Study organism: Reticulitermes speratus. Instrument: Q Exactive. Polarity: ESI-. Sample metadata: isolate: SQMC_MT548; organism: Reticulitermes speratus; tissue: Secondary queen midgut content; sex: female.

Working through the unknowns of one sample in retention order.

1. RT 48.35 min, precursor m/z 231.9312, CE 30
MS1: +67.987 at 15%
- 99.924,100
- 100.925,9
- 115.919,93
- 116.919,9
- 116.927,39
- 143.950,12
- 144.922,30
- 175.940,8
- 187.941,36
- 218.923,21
Likely inorganic or metal-containing ion. Confidence 0.80.

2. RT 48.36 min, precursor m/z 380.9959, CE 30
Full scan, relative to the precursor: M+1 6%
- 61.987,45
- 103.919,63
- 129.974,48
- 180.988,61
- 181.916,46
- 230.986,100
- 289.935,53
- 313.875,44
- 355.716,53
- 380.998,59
Likely inorganic or metal-containing ion. Confidence 0.65.

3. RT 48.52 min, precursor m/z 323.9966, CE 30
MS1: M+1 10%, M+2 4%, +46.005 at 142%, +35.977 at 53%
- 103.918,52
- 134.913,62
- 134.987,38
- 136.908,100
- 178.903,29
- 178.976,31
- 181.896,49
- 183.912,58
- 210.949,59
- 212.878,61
Likely inorganic or metal-containing ion. Confidence 0.80.

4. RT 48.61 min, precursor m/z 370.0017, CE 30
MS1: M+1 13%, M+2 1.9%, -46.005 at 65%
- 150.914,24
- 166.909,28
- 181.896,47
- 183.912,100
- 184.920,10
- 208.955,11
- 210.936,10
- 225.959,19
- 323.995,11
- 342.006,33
Likely inorganic or metal-containing ion. Confidence 0.80.

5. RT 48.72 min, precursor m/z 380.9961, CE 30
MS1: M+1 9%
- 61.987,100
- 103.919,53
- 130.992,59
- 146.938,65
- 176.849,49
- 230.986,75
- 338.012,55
Likely inorganic or metal-containing ion. Confidence 0.80.

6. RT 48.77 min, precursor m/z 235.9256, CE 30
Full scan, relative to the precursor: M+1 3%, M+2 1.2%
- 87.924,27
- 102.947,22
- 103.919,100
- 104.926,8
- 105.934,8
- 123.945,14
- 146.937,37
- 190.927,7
Likely inorganic or metal-containing ion. Confidence 0.80.

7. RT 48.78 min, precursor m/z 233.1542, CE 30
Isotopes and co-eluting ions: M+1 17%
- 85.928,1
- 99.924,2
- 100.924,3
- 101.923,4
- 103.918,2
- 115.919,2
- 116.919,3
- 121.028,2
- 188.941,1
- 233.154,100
Likely inorganic or metal-containing ion. Confidence 0.80.

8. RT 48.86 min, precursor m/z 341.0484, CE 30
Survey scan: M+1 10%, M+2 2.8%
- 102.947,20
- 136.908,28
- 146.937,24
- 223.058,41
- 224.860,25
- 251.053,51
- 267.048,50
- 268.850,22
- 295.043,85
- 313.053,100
Mass differences fit CO to 313.053, CH2O2 to 295.043, C2H2O3 to 267.048.
